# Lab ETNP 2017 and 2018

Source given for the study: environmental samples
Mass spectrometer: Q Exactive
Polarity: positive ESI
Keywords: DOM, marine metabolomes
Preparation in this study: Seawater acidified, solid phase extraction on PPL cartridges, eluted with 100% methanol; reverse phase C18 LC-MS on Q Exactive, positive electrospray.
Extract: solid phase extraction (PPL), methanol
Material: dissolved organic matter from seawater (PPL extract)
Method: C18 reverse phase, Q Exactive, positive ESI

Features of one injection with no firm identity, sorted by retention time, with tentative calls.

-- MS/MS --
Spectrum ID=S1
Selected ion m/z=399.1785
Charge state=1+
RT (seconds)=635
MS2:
199.0734=100.0 = C11H12NaO2+
299.1626=43.4 = C17H24NaO3+
358.1506=37.1
101.0964=36.3 = C6H13O+
83.0859=35.4 = C6H11+
95.0857=18.1 = C7H11+
143.0110=16.9 = C7H4NaO2+
98.9843=16.3
81.0702=14.6 = C6H9+
109.1016=13.9 = C8H13+
93.0700=13.2 = C7H9+
147.1174=13.1 = C11H15+
145.1020=12.6 = C11H13+
121.1015=12.0 = C9H13+
296.2955=11.8
133.1014=11.5 = C10H13+
107.0858=11.3 = C8H11+
159.1177=8.9 = C12H15+
381.2439=8.9
95.0493=8.6 = C6H7O+
85.0649=8.5 = C5H9O+
143.0862=8.2 = C11H11+
Interpretation: Best ion formula, uncertain: C21H28NaO6+. This scan alone may not settle the call.

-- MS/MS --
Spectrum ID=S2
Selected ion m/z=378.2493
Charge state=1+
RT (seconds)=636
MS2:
129.0184=100.0 = C5H5O4+
185.0812=87.4 = C9H13O4+
297.2067=47.4 = C17H29O4+
127.0756=35.9 = C7H11O2+
161.0812=26.9 = C7H13O4+
111.0443=19.6 = C6H7O2+
265.1806=18.3 = C16H25O3+
259.1544=18.0 = C13H23O5+
143.0705=17.9 = C7H11O3+
113.0599=17.4 = C6H9O2+
153.1277=16.4 = C10H17O+
135.1171=11.9 = C10H15+
115.0755=11.3 = C6H11O2+
185.1539=11.0 = C11H21O2+
95.0494=9.8 = C6H7O+
145.0862=9.4 = C7H13O3+
315.2173=9.0 = C17H31O5+
129.0547=8.8 = C6H9O3+
81.0702=8.8 = C6H9+
95.0858=7.6 = C7H11+
157.0135=7.1 = C6H5O5+
175.0971=5.9 = C8H15O4+
Interpretation: Tentatively Tributyl citrate, CCCCOC(=O)CC(O)(CC(=O)OCCCC)C(=O)OCCCC (C18H32O7, [M+NH4]+). Likely class: Carboxylic acids and derivatives.
Candidates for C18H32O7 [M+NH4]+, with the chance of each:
  Tributyl citrate, CCCCOC(=O)CC(O)(CC(=O)OCCCC)C(=O)OCCCC 0.58
  tris(2-methylpropyl) 2-hydroxypropane-1,2,3-tricarboxylate, CC(C)COC(=O)CC(O)(CC(=O)OCC(C)C)C(=O)OCC(C)C 0.10
  CCCCOC(=O)CC(O)(CC(=O)OCC(C)C)C(=O)OCC(C)C 0.04
  none of these 0.28

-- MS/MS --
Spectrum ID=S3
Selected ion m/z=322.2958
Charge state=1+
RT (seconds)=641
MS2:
89.0599=100.0
151.0968=64.5 = C6H15O4+
133.0861=26.6
85.1014=22.4 = C6H13+
305.2692=17.9 = C17H37O4+
107.0704=9.2 = C4H11O3+
99.1170=2.2
97.1014=2.2
Interpretation: Tentatively 2-[2-(2-undecoxyethoxy)ethoxy]ethanol, CCCCCCCCCCCOCCOCCOCCO or a related isomer (C17H36O4, [M+NH4]+). Likely class: Organooxygen compounds.
Candidates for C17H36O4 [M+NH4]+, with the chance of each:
  2-[2-(2-undecoxyethoxy)ethoxy]ethanol, CCCCCCCCCCCOCCOCCOCCO 0.69
  2-[2-[2-(9-methyldecoxy)ethoxy]ethoxy]ethanol, CC(C)CCCCCCCCOCCOCCOCCO 0.07
  none of these 0.24

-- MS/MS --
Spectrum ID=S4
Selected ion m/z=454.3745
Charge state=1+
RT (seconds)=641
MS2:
89.0599=100.0 = C4H9O2+
133.0863=48.8 = C6H13O3+
85.1014=20.4 = C6H13+
283.1759=18.9 = C12H27O7+
437.3484=18.9 = C23H49O7+
177.1129=16.2 = C8H17O4+
243.2328=6.8 = C15H31O2+
155.1799=5.3 = C11H23+
97.1013=5.2 = C7H13+
95.0855=4.9 = C7H11+
81.0701=3.7
109.1014=3.4
121.1012=3.3
87.0443=3.3
239.1483=2.9
137.0962=2.8
111.1171=2.8
97.0651=2.8
83.0860=2.7
287.2565=2.7
93.0703=2.6
154.1225=2.5
Interpretation: Tentatively CCCCCCCCCCCOCCOCCOCCOCCOCCOCCO or a related isomer (C23H48O7, [M+NH4]+). Likely class: Organooxygen compounds.
Candidates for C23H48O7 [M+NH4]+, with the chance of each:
  CCCCCCCCCCCOCCOCCOCCOCCOCCOCCO 0.65
  none of these 0.35

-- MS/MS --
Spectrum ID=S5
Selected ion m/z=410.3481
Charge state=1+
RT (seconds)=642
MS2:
89.0600=100.0
133.0862=56.9
239.1494=26.3 = C10H23O6+
393.3219=25.5 = C21H45O6+
85.1014=19.6 = C6H13+
177.1126=11.2
125.0601=6.6 = C7H9O2+
151.0968=6.3 = C6H15O4+
393.2653=6.2
243.2329=5.2
143.0708=5.2 = C7H11O3+
81.0704=4.5 = C6H9+
175.1487=4.4 = C13H19+
95.0858=4.0
97.1015=4.0
99.1171=3.5
147.1174=3.4
135.1169=3.0
97.0652=2.9
121.1016=2.9
201.1643=2.8
195.1227=2.8
Interpretation: Tentatively 2-[2-[2-[2-(2-undecoxyethoxy)ethoxy]ethoxy]ethoxy]ethanol, CCCCCCCCCCCOCCOCCOCCOCCOCCO or a related isomer (C21H44O6, [M+NH4]+). Likely class: Organooxygen compounds.
Candidates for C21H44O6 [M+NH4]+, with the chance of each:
  2-[2-[2-[2-(2-undecoxyethoxy)ethoxy]ethoxy]ethoxy]ethanol, CCCCCCCCCCCOCCOCCOCCOCCOCCO 0.64
  CC(C)CCCCCCCCOCCOCCOCCOCCOCCO 0.05
  none of these 0.31

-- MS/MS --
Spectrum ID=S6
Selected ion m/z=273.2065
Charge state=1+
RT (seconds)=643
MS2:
259.1910=100.0 = C14H27O4+
163.1484=83.9 = C12H19+
181.1590=49.6 = C12H21O+
173.1329=39.8 = C13H17+
81.0702=31.3 = C6H9+
107.0858=28.8 = C8H11+
95.0857=25.4 = C7H11+
83.0858=20.7 = C6H11+
121.1014=19.5 = C9H13+
97.1014=19.3 = C7H13+
93.0701=12.3 = C7H9+
191.1436=11.7 = C13H19O+
97.0650=11.6 = C6H9O+
131.0857=10.6 = C10H11+
213.1847=10.2 = C13H25O2+
109.1015=9.9 = C8H13+
111.0807=9.7 = C7H11O+
149.1329=8.6 = C11H17+
135.1172=8.0 = C10H15+
125.0964=7.7 = C8H13O+
209.1542=7.2 = C13H21O2+
123.1170=6.1 = C9H15+
Interpretation: Ion C15H29O4+, likely [M+H]+ of C15H28O4; structure open. Likely class: Fatty Acyls.
Candidates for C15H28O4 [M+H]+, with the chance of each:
  Dimethyl brassylate, COC(=O)CCCCCCCCCCCC(=O)OC 0.15
  none of these 0.85

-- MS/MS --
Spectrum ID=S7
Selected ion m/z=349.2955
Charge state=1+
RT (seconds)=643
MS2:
89.0599=100.0
133.0861=39.1
195.1228=30.8 = C8H19O5+
85.1014=25.5 = C6H13+
95.0859=14.9 = C7H11+
81.0702=13.9 = C6H9+
109.1015=13.7 = C8H13+
317.2127=13.2
119.0860=11.7 = C9H11+
107.0858=10.9 = C8H11+
331.2289=10.9
109.0652=10.9 = C7H9O+
133.1016=10.7 = C10H13+
105.0704=10.1 = C8H9+
121.1015=9.8 = C9H13+
151.0968=9.7 = C6H15O4+
145.1016=9.5 = C11H13+
83.0860=8.3 = C6H11+
187.1484=7.9 = C14H19+
177.1129=7.8
173.1332=7.4 = C13H17+
271.2081=7.4
Interpretation: Tentatively 2-[2-[2-(2-undecoxyethoxy)ethoxy]ethoxy]ethanol, CCCCCCCCCCCOCCOCCOCCOCCO or a related isomer (C19H40O5, [M+H]+). Likely class: Organooxygen compounds.
Candidates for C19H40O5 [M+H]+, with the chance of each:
  2-[2-[2-(2-undecoxyethoxy)ethoxy]ethoxy]ethanol, CCCCCCCCCCCOCCOCCOCCOCCO 0.52
  2-[2-[2-[2-(3-methyldecoxy)ethoxy]ethoxy]ethoxy]ethanol, CCCCCCCC(C)CCOCCOCCOCCOCCO 0.05
  none of these 0.43

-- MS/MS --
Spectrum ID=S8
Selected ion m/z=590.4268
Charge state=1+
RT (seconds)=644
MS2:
89.0599=100.0
133.0862=72.0
121.0651=38.8 = C8H9O+
291.2324=36.8 = C19H31O2+
165.0920=26.9 = C10H13O2+
247.2060=21.5 = C17H27O+
149.0964=20.7 = C10H13O+
85.1015=17.8 = C6H13+
147.0808=16.1 = C10H11O+
87.0444=15.3 = C4H7O2+
177.1129=13.6
447.2591=12.5 = C22H39O9+
135.0810=10.1 = C9H11O+
573.4039=9.7
163.1119=9.2 = C11H15O+
123.0812=8.6 = C8H11O+
109.1018=7.4 = C8H13+
209.1178=7.4 = C12H17O3+
121.1023=7.3 = C9H13+
93.0699=7.0 = C7H9+
109.0648=6.3 = C7H9O+
471.1539=5.9
Interpretation: Tentatively CCCCCCCCCc1ccc(OCCOCCOCCOCCOCCOCCOCCOCCO)cc1 or a related isomer (C31H56O9, [M+NH4]+). Likely class: Phenol ethers.
Candidates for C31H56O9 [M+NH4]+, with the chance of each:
  CCCCCCCCCc1ccc(OCCOCCOCCOCCOCCOCCOCCOCCO)cc1 0.30
  CCCCCCC(C)(C)c1ccc(OCCOCCOCCOCCOCCOCCOCCOCCO)cc1 0.20
  none of these 0.50

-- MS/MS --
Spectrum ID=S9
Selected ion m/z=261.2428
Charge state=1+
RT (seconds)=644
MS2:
89.0599=100.0
107.0705=74.2 = C4H11O3+
85.1015=34.6 = C6H13+
173.1325=5.5
159.1170=5.1
243.1744=5.1
145.1015=5.0
121.1010=4.8 = C9H13+
119.0856=4.5
243.2115=4.2
187.1491=4.0
109.1011=3.9
99.1166=3.6
215.1803=3.6
201.1277=3.6
105.0697=3.5
81.0703=3.4
187.1125=3.4
93.0701=3.2
131.0860=2.8
161.1326=2.8
201.1649=2.6
Interpretation: Tentatively 2-(2-undecoxyethoxy)ethanol, CCCCCCCCCCCOCCOCCO or a related isomer (C15H32O3, [M+H]+). Likely class: Organooxygen compounds.
Candidates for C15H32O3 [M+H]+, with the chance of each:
  2-(2-undecoxyethoxy)ethanol, CCCCCCCCCCCOCCOCCO 0.69
  none of these 0.31

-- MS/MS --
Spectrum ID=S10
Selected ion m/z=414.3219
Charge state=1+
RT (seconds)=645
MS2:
271.1546=100.0 = C14H23O5+
121.0650=65.7 = C8H9O+
89.0599=46.0
165.0914=42.0 = C10H13O2+
133.0862=25.0
85.1014=20.3 = C6H13+
209.1176=12.8 = C12H17O3+
397.2959=7.9 = C23H41O5+
93.0701=7.5 = C7H9+
177.1126=6.2
291.2321=5.5
147.0807=5.1 = C10H11O+
247.2063=4.8
183.1021=4.3 = C10H15O3+
137.0963=3.3
227.1277=2.9
91.0544=2.6
95.0491=2.6
95.0856=2.6
109.1014=2.2
Interpretation: Ion C23H44NO5+, likely [M+NH4]+ of C23H40O5; structure open.
Candidates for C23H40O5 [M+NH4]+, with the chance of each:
  CCCCCCC(C)(C)c1ccc(OCCOCCOCCOCCO)cc1 0.30
  none of these 0.70

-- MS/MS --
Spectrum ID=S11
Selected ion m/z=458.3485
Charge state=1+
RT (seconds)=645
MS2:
315.1810=100.0 = C16H27O6+
89.0599=90.4
121.0650=77.9 = C8H9O+
133.0862=66.2
165.0914=53.4 = C10H13O2+
85.1014=26.8 = C6H13+
441.3224=25.3 = C25H45O6+
291.2323=24.2
209.1174=21.9 = C12H17O3+
247.2059=17.9 = C17H27O+
147.0808=12.2 = C10H11O+
93.0702=10.9 = C7H9+
177.1127=10.6
135.0807=5.6 = C9H11O+
149.0964=5.4 = C10H13O+
163.1124=4.8 = C11H15O+
271.1551=4.6 = C14H23O5+
227.1281=4.5 = C12H19O4+
95.0494=4.0
91.0545=3.9
121.1017=3.4
191.1069=3.3
Interpretation: Tentatively CCCCCCCCCc1ccc(OCCOCCOCCOCCOCCO)cc1 or a related isomer (C25H44O6, [M+NH4]+).
Candidates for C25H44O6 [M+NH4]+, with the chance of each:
  CCCCCCC(C)(C)c1ccc(OCCOCCOCCOCCOCCO)cc1 0.28
  CCCCCCCCCc1ccc(OCCOCCOCCOCCOCCO)cc1 0.14
  none of these 0.58

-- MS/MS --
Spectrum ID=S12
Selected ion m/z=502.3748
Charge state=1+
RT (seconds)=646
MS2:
89.0599=100.0
133.0862=64.5
121.0649=58.7 = C8H9O+
359.2072=50.1 = C18H31O7+
165.0915=37.2 = C10H13O2+
291.2322=36.4
485.3494=26.6 = C27H49O7+
85.1013=22.9 = C6H13+
247.2060=21.6 = C17H27O+
177.1129=18.0
209.1174=18.0 = C12H17O3+
147.0807=14.1 = C10H11O+
87.0444=9.7 = C4H7O2+
135.0808=9.3 = C9H11O+
93.0701=9.2 = C7H9+
149.0967=8.3 = C10H13O+
95.0857=7.1 = C7H11+
107.0859=6.9 = C8H11+
109.1011=6.6 = C8H13+
105.0703=5.4 = C8H9+
123.0806=5.4 = C8H11O+
91.0544=5.4 = C7H7+
Interpretation: Tentatively CCCCCCCCCc1ccc(OCCOCCOCCOCCOCCOCCO)cc1 or a related isomer (C27H48O7, [M+NH4]+). Likely class: Benzene and substituted derivatives.
Candidates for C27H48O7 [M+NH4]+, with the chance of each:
  CCCCCCC(C)(C)c1ccc(OCCOCCOCCOCCOCCOCCO)cc1 0.21
  CCCCCCCCCc1ccc(OCCOCCOCCOCCOCCOCCO)cc1 0.14
  none of these 0.65

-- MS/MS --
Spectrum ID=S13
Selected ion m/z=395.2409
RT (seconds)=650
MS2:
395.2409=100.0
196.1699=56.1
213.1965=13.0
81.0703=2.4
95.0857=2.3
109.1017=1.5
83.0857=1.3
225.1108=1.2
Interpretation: The ion is C20H36NaO6+. Another ion of the same compound would help confirm this.

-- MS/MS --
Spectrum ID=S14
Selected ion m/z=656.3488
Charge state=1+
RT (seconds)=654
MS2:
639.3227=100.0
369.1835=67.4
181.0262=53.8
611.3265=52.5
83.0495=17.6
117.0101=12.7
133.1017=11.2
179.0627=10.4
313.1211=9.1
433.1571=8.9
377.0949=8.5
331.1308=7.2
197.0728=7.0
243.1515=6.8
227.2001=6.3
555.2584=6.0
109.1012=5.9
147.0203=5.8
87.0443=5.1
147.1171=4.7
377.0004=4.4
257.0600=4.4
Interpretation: Precursor loses NH3 to 639.3227, CH3NO to 611.3265. By mass alone: 133.1017 C10H13+, 109.1012 C8H13+, 87.0443 C4H7O2+, 83.0495 C5H7O+. Formula: undetermined. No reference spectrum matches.

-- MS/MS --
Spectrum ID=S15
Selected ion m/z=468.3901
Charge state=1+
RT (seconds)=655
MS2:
89.0600=100.0
133.0862=47.6
451.3639=20.0 = C24H51O7+
85.1015=16.9 = C6H13+
177.1126=15.3
283.1758=13.2 = C12H27O7+
257.2480=6.8 = C16H33O2+
97.1014=4.7 = C7H13+
107.0706=3.8
301.2737=3.3
111.1171=2.9
117.0913=2.8
239.1490=2.2
195.1228=2.1
87.0445=2.1
99.1169=2.0
Interpretation: Ion C24H54NO7+, likely [M+NH4]+ of C24H50O7; structure open. Likely class: Organooxygen compounds.
Candidates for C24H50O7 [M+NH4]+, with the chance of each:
  Hexaethylene glycol monododecyl ether, CCCCCCCCCCCCOCCOCCOCCOCCOCCOCCO 0.38
  CCCCCCCCCCC(C)OCCOCCOCCOCCOCCOCCO (in silico) 0.05
  none of these 0.57
